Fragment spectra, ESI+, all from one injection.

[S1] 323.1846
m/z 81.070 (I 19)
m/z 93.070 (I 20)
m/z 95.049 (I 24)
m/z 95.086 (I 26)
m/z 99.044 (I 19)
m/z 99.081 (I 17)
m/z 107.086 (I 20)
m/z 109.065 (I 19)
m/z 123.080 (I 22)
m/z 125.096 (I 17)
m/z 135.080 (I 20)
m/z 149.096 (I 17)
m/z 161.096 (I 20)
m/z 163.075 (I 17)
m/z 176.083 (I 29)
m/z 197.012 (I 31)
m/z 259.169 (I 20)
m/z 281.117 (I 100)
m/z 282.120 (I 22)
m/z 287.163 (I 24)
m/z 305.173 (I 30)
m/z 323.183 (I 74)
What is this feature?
Mass differences fit H2O to 305.173, 2 H2O to 287.163, CH2O2 + H2O to 259.169. By mass alone: 107.086 C8H11+, 95.086 C7H11+, 93.070 C7H9+, 81.070 C6H9+. It comes off at 177 s.

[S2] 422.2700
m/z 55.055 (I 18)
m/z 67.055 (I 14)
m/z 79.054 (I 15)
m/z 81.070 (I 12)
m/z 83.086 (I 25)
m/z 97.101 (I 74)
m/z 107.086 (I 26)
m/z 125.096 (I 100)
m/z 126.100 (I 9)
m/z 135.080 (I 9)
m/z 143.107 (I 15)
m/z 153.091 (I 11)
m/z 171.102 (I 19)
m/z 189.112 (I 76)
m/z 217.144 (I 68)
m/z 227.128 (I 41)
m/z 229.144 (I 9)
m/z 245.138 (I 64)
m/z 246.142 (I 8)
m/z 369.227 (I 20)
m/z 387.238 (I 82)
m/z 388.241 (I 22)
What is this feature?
By mass alone: 107.086 C8H11+, 97.101 C7H13+, 83.086 C6H11+, 81.070 C6H9+, 79.054 C6H7+, 67.055 C5H7+, 55.055 C4H7+. It comes off at 178 s.

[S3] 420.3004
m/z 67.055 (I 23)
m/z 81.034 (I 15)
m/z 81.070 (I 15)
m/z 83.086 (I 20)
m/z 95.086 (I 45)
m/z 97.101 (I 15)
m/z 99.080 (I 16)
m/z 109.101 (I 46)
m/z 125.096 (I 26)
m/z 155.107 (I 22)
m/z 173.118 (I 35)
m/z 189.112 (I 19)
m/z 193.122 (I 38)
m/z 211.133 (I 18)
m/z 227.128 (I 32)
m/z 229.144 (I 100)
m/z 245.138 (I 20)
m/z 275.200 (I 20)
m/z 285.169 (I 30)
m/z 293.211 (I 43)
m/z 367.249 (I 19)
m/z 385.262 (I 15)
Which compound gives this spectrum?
Mass differences fit H2O + NH3 to 385.262. By mass alone: 173.118 C9H17O3+, 109.101 C8H13+, 97.101 C7H13+, 95.086 C7H11+, 83.086 C6H11+, 81.070 C6H9+, 81.034 C5H5O+, 67.055 C5H7+. It comes off at 181 s.

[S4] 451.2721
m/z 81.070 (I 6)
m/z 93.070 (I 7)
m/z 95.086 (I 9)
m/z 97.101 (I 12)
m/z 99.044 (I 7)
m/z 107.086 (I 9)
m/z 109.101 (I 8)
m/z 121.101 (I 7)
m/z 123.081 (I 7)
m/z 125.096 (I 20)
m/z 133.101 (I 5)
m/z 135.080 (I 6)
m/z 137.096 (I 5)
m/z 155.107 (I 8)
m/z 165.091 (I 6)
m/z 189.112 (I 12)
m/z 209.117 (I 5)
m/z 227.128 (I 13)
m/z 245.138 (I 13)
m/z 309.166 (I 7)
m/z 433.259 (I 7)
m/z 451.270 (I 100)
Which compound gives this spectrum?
Ion formula probably C21H40NO9+. It comes off at 181 s.

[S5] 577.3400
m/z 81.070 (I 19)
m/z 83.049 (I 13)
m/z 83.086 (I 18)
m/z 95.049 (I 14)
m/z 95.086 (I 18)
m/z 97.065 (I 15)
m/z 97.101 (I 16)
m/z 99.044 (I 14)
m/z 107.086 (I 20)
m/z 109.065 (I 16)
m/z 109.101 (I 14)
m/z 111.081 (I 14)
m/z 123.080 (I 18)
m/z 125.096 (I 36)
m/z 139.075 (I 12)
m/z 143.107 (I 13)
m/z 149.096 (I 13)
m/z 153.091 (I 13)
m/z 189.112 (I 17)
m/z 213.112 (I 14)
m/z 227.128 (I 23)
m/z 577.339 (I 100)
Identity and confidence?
Ion formula probably C32H49O9+. This scan alone may not settle the call. Confidence 0.85. It comes off at 188 s.
Peak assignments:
- 81.070 C6H9+
- 83.049 C5H7O+
- 83.086 C6H11+
- 95.049 C6H7O+
- 95.086 C7H11+
- 97.065 C6H9O+
- 97.101 C7H13+
- 99.044 C5H7O2+
- 107.086 C8H11+
- 109.065 C7H9O+
- 109.101 C8H13+
- 111.081 C7H11O+
- 139.075 C8H11O2+
- 143.107 C8H15O2+
- 149.096 C10H13O+
- 153.091 C9H13O2+
- 189.112 C9H17O4+
- 213.112 C11H17O4+
- 227.128 C12H19O4+
- 577.339 C32H49O9+ (precursor)

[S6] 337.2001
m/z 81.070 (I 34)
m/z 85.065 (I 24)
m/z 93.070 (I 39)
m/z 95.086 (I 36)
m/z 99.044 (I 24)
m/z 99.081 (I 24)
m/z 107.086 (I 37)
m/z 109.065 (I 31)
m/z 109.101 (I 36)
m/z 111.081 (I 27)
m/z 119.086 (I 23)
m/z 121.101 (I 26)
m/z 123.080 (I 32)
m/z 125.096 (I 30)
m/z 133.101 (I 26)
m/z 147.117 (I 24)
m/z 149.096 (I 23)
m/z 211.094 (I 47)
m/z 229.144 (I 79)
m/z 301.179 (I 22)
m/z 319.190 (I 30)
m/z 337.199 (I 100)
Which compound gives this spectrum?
Likely formula C19H28O5 ([M+H]+, ion C19H29O5+). This scan alone may not settle the call. Confidence 0.78. It comes off at 189 s.
Peak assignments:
- 81.070 C6H9+
- 85.065 C5H9O+
- 93.070 C7H9+
- 95.086 C7H11+
- 99.044 C5H7O2+
- 99.081 C6H11O+
- 107.086 C8H11+
- 109.065 C7H9O+
- 109.101 C8H13+
- 111.081 C7H11O+
- 119.086 C9H11+
- 133.101 C10H13+
- 147.117 C11H15+ (C8H14O5 lost)
- 149.096 C10H13O+ (C9H16O4 lost)
- 229.144 C12H21O4+ (C7H8O lost)
- 301.179 C19H25O3+ (2 H2O lost)
- 319.190 C19H27O4+ (H2O lost)
- 337.199 C19H29O5+ (precursor)

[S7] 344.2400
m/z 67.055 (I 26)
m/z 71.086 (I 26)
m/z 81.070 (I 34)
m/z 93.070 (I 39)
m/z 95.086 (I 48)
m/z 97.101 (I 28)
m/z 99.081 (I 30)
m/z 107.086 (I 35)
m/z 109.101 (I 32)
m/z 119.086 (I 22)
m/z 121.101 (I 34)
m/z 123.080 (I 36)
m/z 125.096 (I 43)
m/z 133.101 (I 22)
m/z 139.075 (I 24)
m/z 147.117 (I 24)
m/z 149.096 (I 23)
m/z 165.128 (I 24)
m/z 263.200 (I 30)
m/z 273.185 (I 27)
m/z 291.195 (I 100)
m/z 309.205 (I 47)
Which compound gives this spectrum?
By mass alone: 147.117 C11H15+, 133.101 C10H13+, 119.086 C9H11+, 109.101 C8H13+, 107.086 C8H11+, 97.101 C7H13+, 95.086 C7H11+, 93.070 C7H9+, 81.070 C6H9+, 71.086 C5H11+, 67.055 C5H7+. It comes off at 193 s.

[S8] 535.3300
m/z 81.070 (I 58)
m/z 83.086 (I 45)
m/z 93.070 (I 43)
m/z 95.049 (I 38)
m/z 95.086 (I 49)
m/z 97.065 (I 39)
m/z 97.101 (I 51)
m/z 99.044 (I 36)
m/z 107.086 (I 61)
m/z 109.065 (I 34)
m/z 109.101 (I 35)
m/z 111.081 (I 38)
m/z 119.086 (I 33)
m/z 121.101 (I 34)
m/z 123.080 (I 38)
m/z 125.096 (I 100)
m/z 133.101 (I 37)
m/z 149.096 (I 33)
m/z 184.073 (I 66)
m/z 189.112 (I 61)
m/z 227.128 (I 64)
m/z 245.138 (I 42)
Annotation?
By mass alone: 133.101 C10H13+, 119.086 C9H11+, 111.081 C7H11O+, 109.101 C8H13+, 109.065 C7H9O+, 107.086 C8H11+, 97.101 C7H13+, 97.065 C6H9O+, 95.086 C7H11+, 93.070 C7H9+, 83.086 C6H11+, 81.070 C6H9+. Candidate ion formulas, none certain: C27H51O8S+, score 0.09. It comes off at 195 s.

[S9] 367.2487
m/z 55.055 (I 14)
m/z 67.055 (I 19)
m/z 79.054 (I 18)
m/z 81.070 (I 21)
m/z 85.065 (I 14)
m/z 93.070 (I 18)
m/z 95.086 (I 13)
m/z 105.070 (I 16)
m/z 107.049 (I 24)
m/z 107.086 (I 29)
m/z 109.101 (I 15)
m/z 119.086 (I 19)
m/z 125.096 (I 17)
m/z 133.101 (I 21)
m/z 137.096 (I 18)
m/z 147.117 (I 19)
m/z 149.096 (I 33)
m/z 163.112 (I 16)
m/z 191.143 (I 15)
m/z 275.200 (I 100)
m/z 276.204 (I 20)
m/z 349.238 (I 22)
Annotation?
Tentatively the lipid MG 18:4;O (C21H34O5, [M+H]+). Confidence 0.68. It comes off at 196 s.
Peak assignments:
- 55.055 C4H7+
- 67.055 C5H7+
- 79.054 C6H7+
- 81.070 C6H9+
- 85.065 C5H9O+
- 93.070 C7H9+
- 95.086 C7H11+
- 105.070 C8H9+
- 107.049 C7H7O+
- 107.086 C8H11+
- 109.101 C8H13+
- 119.086 C9H11+
- 133.101 C10H13+
- 137.096 C9H13O+
- 147.117 C11H15+
- 149.096 C10H13O+
- 163.112 C11H15O+
- 191.143 C13H19O+ (C8H16O4 lost)
- 275.200 C18H27O2+ (C3H8O3 lost)
- 349.238 C21H33O4+ (H2O lost)

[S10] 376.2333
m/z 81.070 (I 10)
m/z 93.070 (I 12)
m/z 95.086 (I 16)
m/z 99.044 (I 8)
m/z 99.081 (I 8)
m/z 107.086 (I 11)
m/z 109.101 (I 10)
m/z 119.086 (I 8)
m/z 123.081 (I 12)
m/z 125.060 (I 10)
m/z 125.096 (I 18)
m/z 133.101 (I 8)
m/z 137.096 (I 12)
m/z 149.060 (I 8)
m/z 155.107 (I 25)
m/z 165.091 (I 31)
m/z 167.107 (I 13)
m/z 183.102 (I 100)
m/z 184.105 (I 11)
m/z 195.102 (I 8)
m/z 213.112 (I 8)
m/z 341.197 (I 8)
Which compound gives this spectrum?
Candidate ion formulas, none certain: C18H34NO7+, score 0.79. Under C18H34NO7+: fragments: 341.197 C18H29O6+, 213.112 C11H17O4+, 195.102 C11H15O3+, 183.102 C10H15O3+, 167.107 C10H15O2+, 165.091 C10H13O2+, 155.107 C9H15O2+, 149.060 C9H9O2+, 137.096 C9H13O+, 133.101 C10H13+, 125.060 C7H9O2+, 119.086 C9H11+, 109.101 C8H13+, 107.086 C8H11+, 99.081 C6H11O+, 99.044 C5H7O2+, 95.086 C7H11+, 93.070 C7H9+, 81.070 C6H9+. It comes off at 199 s.

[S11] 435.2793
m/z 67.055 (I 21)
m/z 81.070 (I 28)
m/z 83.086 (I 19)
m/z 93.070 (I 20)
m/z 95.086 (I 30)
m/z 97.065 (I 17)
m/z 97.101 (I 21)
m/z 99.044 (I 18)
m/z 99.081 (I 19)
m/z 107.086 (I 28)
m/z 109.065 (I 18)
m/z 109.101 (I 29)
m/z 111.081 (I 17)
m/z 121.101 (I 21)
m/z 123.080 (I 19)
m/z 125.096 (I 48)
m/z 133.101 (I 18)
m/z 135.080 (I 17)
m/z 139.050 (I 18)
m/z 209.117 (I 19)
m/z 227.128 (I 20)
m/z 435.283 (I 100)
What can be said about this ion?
By mass alone: 139.050 C6H7N2O2+, 133.101 C10H13+, 111.081 C7H11O+, 109.101 C8H13+, 107.086 C8H11+, 97.101 C7H13+, 95.086 C7H11+, 93.070 C7H9+, 83.086 C6H11+, 81.070 C6H9+, 67.055 C5H7+. It comes off at 203 s.

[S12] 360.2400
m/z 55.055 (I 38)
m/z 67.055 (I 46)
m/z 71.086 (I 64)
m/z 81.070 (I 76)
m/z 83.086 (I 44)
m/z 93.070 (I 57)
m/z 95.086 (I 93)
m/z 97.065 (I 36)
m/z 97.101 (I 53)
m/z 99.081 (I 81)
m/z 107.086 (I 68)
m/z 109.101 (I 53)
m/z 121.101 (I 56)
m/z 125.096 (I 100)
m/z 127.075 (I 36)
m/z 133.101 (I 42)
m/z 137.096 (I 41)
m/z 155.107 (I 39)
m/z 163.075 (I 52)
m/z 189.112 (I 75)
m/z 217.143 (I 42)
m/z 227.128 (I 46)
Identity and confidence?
Ion formula probably C18H34NO6+. This scan alone may not settle the call. Confidence 0.56. It comes off at 210 s.
Peak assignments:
- 55.055 C4H7+
- 67.055 C5H7+
- 71.086 C5H11+
- 81.070 C6H9+
- 83.086 C6H11+
- 93.070 C7H9+
- 95.086 C7H11+
- 97.065 C6H9O+
- 97.101 C7H13+
- 99.081 C6H11O+
- 107.086 C8H11+
- 109.101 C8H13+
- 127.075 C7H11O2+
- 133.101 C10H13+
- 137.096 C9H13O+
- 155.107 C9H15O2+
- 163.075 C10H11O2+ (C8H23NO4 lost)
- 189.112 C9H17O4+ (C9H17NO2 lost)
- 217.143 C11H21O4+ (C7H13NO2 lost)
- 227.128 C12H19O4+ (C6H15NO2 lost)

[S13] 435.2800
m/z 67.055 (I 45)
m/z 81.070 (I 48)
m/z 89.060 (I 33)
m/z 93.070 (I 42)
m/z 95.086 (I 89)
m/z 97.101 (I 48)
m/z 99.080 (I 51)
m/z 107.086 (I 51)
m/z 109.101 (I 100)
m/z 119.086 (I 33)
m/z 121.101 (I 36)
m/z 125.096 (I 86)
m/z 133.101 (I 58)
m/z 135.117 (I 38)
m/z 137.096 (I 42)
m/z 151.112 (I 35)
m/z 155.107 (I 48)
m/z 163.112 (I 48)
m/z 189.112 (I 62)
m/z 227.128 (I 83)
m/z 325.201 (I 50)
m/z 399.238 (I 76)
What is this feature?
By mass alone: 155.107 C9H15O2+, 135.117 C10H15+, 133.101 C10H13+, 119.086 C9H11+, 109.101 C8H13+, 107.086 C8H11+, 97.101 C7H13+, 95.086 C7H11+, 93.070 C7H9+, 89.060 C4H9O2+, 81.070 C6H9+, 67.055 C5H7+. Possible markers: 89.060 (polyethylene glycol unit). It comes off at 214 s.

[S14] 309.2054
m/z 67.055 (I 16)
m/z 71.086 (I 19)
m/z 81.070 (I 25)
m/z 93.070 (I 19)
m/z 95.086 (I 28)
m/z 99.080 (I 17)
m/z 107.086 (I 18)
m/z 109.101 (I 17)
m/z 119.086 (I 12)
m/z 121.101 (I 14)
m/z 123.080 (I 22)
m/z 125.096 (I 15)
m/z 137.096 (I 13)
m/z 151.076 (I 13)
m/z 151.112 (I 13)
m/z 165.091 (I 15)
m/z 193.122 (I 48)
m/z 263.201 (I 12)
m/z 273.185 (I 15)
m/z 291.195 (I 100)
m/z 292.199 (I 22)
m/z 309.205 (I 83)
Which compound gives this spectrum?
Tentatively the lipid FA 18:4;O2 (C18H28O4, [M+H]+). Confidence 0.58. It comes off at 218 s.
Peak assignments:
- 67.055 C5H7+
- 71.086 C5H11+
- 81.070 C6H9+
- 93.070 C7H9+
- 95.086 C7H11+
- 99.080 C6H11O+
- 107.086 C8H11+
- 109.101 C8H13+
- 119.086 C9H11+ (C9H18O4 lost)
- 137.096 C9H13O+ (C9H16O3 lost)
- 151.076 C9H11O2+ (C9H18O2 lost)
- 151.112 C10H15O+ (C8H14O3 lost)
- 165.091 C10H13O2+ (C8H16O2 lost)
- 193.122 C12H17O2+ (C6H12O2 lost)
- 263.201 C17H27O2+ (CH2O2 lost)
- 273.185 C18H25O2+ (2 H2O lost)
- 291.195 C18H27O3+ (H2O lost)
- 309.205 C18H29O4+ (precursor)

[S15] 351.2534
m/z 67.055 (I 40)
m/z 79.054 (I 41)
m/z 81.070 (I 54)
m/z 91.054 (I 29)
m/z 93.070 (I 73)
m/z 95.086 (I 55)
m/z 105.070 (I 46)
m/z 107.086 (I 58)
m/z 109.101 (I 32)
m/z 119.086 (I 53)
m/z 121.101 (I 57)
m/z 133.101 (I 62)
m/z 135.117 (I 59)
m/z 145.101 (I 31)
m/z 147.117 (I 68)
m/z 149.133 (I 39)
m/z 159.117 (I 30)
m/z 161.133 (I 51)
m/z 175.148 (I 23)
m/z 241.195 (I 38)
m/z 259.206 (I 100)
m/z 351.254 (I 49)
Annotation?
Likely formula C21H34O4 ([M+H]+, ion C21H35O4+). Confidence 0.93. It comes off at 220 s.
Peak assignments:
- 67.055 C5H7+
- 79.054 C6H7+
- 81.070 C6H9+
- 91.054 C7H7+
- 93.070 C7H9+
- 95.086 C7H11+
- 105.070 C8H9+
- 107.086 C8H11+
- 109.101 C8H13+
- 119.086 C9H11+
- 133.101 C10H13+
- 135.117 C10H15+
- 145.101 C11H13+
- 147.117 C11H15+
- 149.133 C11H17+
- 159.117 C12H15+ (C9H20O4 lost)
- 161.133 C12H17+ (C9H18O4 lost)
- 175.148 C13H19+ (C8H16O4 lost)
- 241.195 C18H25+ (C3H10O4 lost)
- 259.206 C18H27O+ (C3H8O3 lost)
- 351.254 C21H35O4+ (precursor)

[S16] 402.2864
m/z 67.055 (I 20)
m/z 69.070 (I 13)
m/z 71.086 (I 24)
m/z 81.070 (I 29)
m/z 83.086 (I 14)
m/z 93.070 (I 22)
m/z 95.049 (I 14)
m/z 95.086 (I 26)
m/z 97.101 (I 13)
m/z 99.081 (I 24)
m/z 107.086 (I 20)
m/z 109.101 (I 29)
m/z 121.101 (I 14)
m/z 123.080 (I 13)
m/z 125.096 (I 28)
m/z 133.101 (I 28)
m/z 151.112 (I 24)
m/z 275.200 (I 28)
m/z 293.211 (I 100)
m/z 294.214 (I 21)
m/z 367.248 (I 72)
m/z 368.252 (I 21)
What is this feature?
Tentatively the lipid MG 18:3;O2 (C21H36O6, [M+NH4]+). Confidence 0.51. It comes off at 227 s.
Peak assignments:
- 67.055 C5H7+
- 69.070 C5H9+
- 71.086 C5H11+
- 81.070 C6H9+
- 83.086 C6H11+
- 93.070 C7H9+
- 95.049 C6H7O+
- 95.086 C7H11+
- 97.101 C7H13+
- 99.081 C6H11O+
- 107.086 C8H11+
- 109.101 C8H13+
- 133.101 C10H13+
- 151.112 C10H15O+
- 275.200 C18H27O2+ (C3H13NO4 lost)
- 293.211 C18H29O3+ (C3H11NO3 lost)
- 367.248 C21H35O5+ (H2O + NH3 lost)

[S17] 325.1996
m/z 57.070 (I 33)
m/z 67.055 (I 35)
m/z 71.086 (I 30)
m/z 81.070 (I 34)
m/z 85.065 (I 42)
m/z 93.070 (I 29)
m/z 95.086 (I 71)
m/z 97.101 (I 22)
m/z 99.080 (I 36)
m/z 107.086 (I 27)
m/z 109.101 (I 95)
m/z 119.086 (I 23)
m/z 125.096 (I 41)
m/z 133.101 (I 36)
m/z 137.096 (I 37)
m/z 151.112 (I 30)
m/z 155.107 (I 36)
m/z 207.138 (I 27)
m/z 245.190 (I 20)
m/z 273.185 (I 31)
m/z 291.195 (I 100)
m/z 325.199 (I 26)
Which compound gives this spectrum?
Likely formula C16H30O5 ([M+Na]+, ion C16H30NaO5+). This ion alone may not settle the call. Confidence 0.86. It comes off at 227 s.
Peak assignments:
- 57.070 C4H9+
- 67.055 C5H7+
- 71.086 C5H11+
- 81.070 C6H9+
- 85.065 C5H9O+
- 93.070 C7H9+
- 95.086 C7H11+
- 97.101 C7H13+
- 99.080 C6H11O+
- 107.086 C8H11+
- 109.101 C8H13+
- 119.086 C9H11+
- 133.101 C10H13+ (C6H17NaO5 lost)
- 137.096 C9H13O+ (C7H17NaO4 lost)
- 151.112 C10H15O+ (C6H15NaO4 lost)
- 155.107 C9H15O2+ (C7H15NaO3 lost)
- 207.138 C13H19O2+ (C3H11NaO3 lost)
- 325.199 C16H30NaO5+ (precursor)

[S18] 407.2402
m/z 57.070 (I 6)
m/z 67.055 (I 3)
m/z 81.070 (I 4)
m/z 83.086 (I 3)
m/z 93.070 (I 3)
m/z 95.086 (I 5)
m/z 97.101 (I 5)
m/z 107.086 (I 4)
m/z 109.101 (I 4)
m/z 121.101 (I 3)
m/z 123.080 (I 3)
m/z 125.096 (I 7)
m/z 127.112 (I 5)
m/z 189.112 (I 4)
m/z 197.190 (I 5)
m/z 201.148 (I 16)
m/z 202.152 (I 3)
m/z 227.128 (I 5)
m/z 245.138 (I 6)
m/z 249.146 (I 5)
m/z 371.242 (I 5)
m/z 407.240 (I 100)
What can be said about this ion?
Likely formula C21H36O6 ([M+Na]+, ion C21H36NaO6+). This ion alone may not settle the call. Confidence 0.70. It comes off at 228 s.
Peak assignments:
- 57.070 C4H9+
- 67.055 C5H7+
- 81.070 C6H9+
- 83.086 C6H11+
- 93.070 C7H9+
- 95.086 C7H11+
- 97.101 C7H13+
- 107.086 C8H11+
- 109.101 C8H13+
- 127.112 C8H15O+
- 189.112 C9H17O4+
- 197.190 C13H25O+
- 201.148 C11H21O3+
- 227.128 C12H19O4+ (C9H17NaO2 lost)
- 245.138 C12H21O5+ (C9H15NaO lost)
- 249.146 C13H22NaO3+ (C8H14O3 lost)
- 407.240 C21H36NaO6+ (precursor)

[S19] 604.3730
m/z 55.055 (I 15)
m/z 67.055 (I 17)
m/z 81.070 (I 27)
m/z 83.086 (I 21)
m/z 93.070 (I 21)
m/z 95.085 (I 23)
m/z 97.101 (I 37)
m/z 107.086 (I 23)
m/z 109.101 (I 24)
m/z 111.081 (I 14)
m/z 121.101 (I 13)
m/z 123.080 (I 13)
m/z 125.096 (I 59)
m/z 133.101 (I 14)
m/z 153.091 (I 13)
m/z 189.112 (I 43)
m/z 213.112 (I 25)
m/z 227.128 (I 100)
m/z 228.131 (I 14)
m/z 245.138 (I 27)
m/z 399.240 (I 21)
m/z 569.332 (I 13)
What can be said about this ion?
Ion formula probably C30H54NO11+. It comes off at 229 s.
Peak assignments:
- 55.055 C4H7+
- 67.055 C5H7+
- 81.070 C6H9+
- 83.086 C6H11+
- 93.070 C7H9+
- 95.085 C7H11+
- 97.101 C7H13+
- 107.086 C8H11+
- 109.101 C8H13+
- 111.081 C7H11O+
- 133.101 C10H13+
- 153.091 C9H13O2+
- 189.112 C9H17O4+
- 213.112 C11H17O4+
- 227.128 C12H19O4+
- 245.138 C12H21O5+
- 399.240 C21H35O7+
- 569.332 C30H49O10+ (H2O + NH3 lost)

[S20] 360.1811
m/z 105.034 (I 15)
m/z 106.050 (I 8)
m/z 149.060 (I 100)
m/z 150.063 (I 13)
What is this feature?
Ion formula probably C20H26NO5+. Confidence 0.53. It comes off at 232 s.
Peak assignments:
- 105.034 C7H5O+
- 106.050 C3H8NO3+
- 149.060 C9H9O2+

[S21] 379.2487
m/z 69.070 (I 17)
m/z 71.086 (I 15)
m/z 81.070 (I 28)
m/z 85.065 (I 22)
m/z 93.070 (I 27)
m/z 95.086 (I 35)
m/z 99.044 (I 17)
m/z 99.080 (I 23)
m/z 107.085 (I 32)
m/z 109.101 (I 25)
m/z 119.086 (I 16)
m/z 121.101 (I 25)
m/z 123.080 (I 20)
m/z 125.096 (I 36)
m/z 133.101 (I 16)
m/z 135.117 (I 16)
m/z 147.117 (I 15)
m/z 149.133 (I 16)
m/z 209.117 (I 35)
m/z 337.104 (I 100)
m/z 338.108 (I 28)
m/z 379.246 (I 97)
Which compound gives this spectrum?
Likely formula C22H34O5 ([M+H]+, ion C22H35O5+). This scan alone may not settle the call. Confidence 0.74. It comes off at 235 s.
Peak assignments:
- 69.070 C5H9+
- 71.086 C5H11+
- 81.070 C6H9+
- 85.065 C5H9O+
- 93.070 C7H9+
- 95.086 C7H11+
- 99.044 C5H7O2+
- 99.080 C6H11O+
- 107.085 C8H11+
- 109.101 C8H13+
- 119.086 C9H11+
- 133.101 C10H13+
- 135.117 C10H15+
- 147.117 C11H15+
- 149.133 C11H17+
- 209.117 C12H17O3+ (C10H18O2 lost)
- 379.246 C22H35O5+ (precursor)

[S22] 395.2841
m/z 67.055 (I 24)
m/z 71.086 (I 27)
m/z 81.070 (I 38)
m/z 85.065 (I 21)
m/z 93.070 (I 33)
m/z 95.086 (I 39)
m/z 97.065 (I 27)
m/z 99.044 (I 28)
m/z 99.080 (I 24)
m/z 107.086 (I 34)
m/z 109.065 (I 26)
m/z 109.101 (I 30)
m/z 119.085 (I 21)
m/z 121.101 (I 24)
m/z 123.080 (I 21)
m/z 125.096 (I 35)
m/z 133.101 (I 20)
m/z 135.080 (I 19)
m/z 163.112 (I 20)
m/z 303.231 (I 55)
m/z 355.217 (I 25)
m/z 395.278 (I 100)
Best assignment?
By mass alone: 133.101 C10H13+, 119.085 C9H11+, 109.101 C8H13+, 107.086 C8H11+, 95.086 C7H11+, 93.070 C7H9+, 85.065 C5H9O+, 81.070 C6H9+, 71.086 C5H11+, 67.055 C5H7+. It comes off at 237 s.

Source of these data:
Sample origin: Homo sapiens
MS platform: Q Exactive
Study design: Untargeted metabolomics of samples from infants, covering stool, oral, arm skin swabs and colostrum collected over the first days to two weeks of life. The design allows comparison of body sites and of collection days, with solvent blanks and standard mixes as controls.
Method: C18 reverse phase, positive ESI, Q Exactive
Extract: ethanol-water (9:1)
Time: day 1
Material: arm skin swab
Repository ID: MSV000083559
